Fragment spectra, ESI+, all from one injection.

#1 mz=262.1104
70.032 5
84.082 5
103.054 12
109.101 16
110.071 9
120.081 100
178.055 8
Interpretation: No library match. No confident formula. By mass alone: 110.071 C5H8N3+, 109.101 C8H13+, 103.054 C8H7+. Retention 1.8 min.

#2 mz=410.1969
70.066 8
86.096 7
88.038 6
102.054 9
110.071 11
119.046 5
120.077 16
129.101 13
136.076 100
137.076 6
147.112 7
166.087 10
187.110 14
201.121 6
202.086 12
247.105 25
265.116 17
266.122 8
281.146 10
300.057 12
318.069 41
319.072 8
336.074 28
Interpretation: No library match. No confident formula. By mass alone: 166.087 C9H12NO2+, 136.076 C8H10NO+, 110.071 C5H8N3+, 70.066 C4H8N+. Commonly read as 136.076 (tyrosine immonium), though other structures fit. Retention 1.8 min.

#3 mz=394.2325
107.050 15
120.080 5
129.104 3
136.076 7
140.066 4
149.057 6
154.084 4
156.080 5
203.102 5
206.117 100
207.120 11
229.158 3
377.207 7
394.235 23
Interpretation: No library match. Tentative formulas, best first: C18H33N3NaO5+ (score 0.28, explains 75%). By mass alone: 136.076 C8H10NO+, 107.050 C7H7O+. Retention 2.0 min.

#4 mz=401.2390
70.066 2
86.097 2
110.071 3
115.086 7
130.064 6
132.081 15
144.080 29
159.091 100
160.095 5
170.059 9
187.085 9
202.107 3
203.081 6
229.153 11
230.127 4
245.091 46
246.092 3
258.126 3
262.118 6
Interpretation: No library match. No confident formula. By mass alone: 159.091 C10H11N2+, 132.081 C9H10N+, 130.064 C9H8N+. Commonly read as 159.091 (tryptophan immonium), though other structures fit. Retention 2.3 min.

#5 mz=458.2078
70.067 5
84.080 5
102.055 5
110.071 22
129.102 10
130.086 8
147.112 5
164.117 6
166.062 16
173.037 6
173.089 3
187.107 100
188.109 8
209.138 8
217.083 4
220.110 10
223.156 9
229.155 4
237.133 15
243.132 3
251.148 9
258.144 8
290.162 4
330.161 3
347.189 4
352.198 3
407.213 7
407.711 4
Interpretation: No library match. No confident formula. By mass alone: 130.086 C6H12NO2+, 110.071 C5H8N3+. Commonly read as 110.071 (histidine immonium), though other structures fit. Retention 2.3 min.

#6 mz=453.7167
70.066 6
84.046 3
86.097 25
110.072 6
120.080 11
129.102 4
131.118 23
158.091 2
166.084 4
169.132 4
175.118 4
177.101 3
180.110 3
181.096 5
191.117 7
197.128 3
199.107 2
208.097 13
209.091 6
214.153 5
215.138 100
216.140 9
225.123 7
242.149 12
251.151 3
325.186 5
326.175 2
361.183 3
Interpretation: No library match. No confident formula. By mass alone: 131.118 C6H15N2O+, 110.072 C5H8N3+, 86.097 C5H12N+. Commonly read as 86.097 (leucine or isoleucine immonium), though other structures fit. Retention 2.4 min.

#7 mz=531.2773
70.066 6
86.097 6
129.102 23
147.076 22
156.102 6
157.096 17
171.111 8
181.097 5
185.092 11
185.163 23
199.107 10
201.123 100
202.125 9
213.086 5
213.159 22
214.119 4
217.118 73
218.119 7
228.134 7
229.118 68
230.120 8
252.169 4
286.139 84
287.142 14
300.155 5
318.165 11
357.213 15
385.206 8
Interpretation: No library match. No confident formula. By mass alone: 156.102 C8H14NO2+, 147.076 C5H11N2O3+. Retention 2.5 min.

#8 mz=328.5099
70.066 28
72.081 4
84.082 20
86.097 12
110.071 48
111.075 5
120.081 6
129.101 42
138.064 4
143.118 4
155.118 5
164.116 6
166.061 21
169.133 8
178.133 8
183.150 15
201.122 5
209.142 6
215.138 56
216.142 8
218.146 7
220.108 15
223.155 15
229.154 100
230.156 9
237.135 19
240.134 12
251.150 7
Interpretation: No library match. No confident formula. By mass alone: 110.071 C5H8N3+, 86.097 C5H12N+, 84.082 C5H10N+. Commonly read as 110.071 (histidine immonium), 84.082 (lysine or pipecolate immonium), though other structures fit. Retention 2.6 min.

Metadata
Organism: Mus musculus
Instrument: impact
Study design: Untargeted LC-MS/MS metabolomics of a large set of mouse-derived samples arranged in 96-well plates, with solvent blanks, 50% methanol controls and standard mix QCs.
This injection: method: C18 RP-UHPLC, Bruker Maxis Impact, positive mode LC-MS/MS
Keywords: GNPS, Metabolomics, mus musculus
